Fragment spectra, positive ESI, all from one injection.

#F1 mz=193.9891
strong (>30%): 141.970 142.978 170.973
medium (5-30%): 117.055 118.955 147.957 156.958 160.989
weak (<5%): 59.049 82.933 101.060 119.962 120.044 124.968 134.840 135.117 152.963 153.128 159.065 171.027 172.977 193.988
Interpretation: Likely inorganic or metal-containing ion. (p = 0.80). Eluted at 13.7 min.

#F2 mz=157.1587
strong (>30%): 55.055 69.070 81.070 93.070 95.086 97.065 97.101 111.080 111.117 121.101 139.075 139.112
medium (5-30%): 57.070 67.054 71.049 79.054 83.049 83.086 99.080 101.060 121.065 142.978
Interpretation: C10H21O+; most likely C10H20O as [M+H]+. No structure assigned. Eluted at 13.7 min.

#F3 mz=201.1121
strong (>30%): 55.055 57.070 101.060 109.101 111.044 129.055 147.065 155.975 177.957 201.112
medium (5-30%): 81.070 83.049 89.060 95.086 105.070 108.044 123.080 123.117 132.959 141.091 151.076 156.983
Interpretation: The ion at 101.060 would be the monomer if this is a proton-bound dimer. Precursor loses C2H4O2 to 141.091, C6H10O4 to 55.055. Small ions: 147.065 C6H11O4+, 141.091 C8H13O2+, 129.055 C6H9O3+, 123.117 C9H15+, 123.080 C8H11O+, 111.044 C6H7O2+, 109.101 C8H13+, 101.060 C5H9O2+, 95.086 C7H11+, 89.060 C4H9O2+, 83.049 C5H7O+, 81.070 C6H9+, 57.070 C4H9+, 55.055 C4H7+. Possible markers: 89.060 (polyethylene glycol unit). Eluted at 13.7 min.

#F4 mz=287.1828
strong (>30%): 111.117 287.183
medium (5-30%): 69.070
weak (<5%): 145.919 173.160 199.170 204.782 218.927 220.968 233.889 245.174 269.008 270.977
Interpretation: Small ions: 111.117 C8H15+, 69.070 C5H9+. Formula candidates: C19H27S+ 0.08. Eluted at 13.7 min.

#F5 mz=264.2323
strong (>30%): 219.175 [C15H23O+] 229.144
medium (5-30%): 101.060 109.101 [C8H13+] 173.117 264.233 [C17H30NO+ (precursor)]
weak (<5%): 54.032 56.958 74.885 81.033 87.085 110.941 127.039 137.849 241.052
Interpretation: Ion formula probably C17H30NO+. (p = 0.61). Eluted at 13.7 min.

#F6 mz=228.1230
strong (>30%): 149.060 [C9H9O2+ (piece *CCOC(=O)c1ccccc1)]
medium (5-30%): 105.034 [C7H5O+ benzoyl]
weak (<5%): 211.097 [C11H15O4+]
Interpretation: Likely 2-(2-Hydroxyethoxy)ethyl benzoate, O=C(OCCOCCO)c1ccccc1 (C11H14O4, [M+NH4]+). (p = 0.82). Eluted at 13.8 min.
Candidates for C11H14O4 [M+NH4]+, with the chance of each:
2-(2-Hydroxyethoxy)ethyl benzoate, O=C(OCCOCCO)c1ccccc1: 82%
other: 18%

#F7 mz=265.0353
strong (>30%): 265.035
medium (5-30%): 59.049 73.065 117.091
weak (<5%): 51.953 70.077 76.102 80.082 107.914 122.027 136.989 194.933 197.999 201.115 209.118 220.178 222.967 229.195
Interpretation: Small ions: 59.049 C3H7O+. Eluted at 13.8 min.

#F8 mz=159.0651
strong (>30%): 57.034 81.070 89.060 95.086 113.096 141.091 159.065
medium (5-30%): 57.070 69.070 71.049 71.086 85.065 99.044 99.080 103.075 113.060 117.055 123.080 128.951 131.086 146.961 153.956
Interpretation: C7H11O4+; most likely C7H10O4 as [M+H]+. No structure assigned. Eluted at 13.8 min.

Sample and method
Sample: method: laboratory 24; run type: blank
Title: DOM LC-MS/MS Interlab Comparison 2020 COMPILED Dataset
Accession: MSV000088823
